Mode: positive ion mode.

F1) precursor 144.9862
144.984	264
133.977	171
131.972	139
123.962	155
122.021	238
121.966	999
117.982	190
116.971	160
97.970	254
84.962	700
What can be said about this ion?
Likely inorganic or metal-containing ion. Eluted at 15.0 min.

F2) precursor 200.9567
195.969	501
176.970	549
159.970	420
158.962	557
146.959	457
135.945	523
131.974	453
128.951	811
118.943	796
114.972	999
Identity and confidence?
Likely inorganic or metal-containing ion. Eluted at 15.0 min.

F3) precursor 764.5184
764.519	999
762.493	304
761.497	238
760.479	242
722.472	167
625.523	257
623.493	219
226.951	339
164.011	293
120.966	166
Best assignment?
Best ion formula, uncertain: C41H76NNaO8P+. Eluted at 13.8 min.

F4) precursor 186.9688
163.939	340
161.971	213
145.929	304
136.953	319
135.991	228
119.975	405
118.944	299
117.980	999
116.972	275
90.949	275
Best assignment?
Likely inorganic or metal-containing ion. Eluted at 15.0 min.

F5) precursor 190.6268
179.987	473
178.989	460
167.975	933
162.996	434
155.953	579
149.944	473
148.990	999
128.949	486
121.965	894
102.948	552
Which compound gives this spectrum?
Likely inorganic or metal-containing ion. Eluted at 15.0 min.

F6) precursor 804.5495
804.551	999	C44H80NNaO8P+ (precursor)
749.517	73
746.491	90
745.480	262	C41H71NaO8P+
622.477	87
621.487	156
599.493	119
184.074	211
146.982	353	C2H5NaO4P+
86.098	87
Which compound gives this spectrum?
Ion C44H80NNaO8P+, likely [M+Na]+ of C44H80NO8P; structure open. Likely class: Glycerophospholipids. Eluted at 14.6 min.

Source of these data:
Organism or sample type: Mus musculus
Instrument: maXis
Preparation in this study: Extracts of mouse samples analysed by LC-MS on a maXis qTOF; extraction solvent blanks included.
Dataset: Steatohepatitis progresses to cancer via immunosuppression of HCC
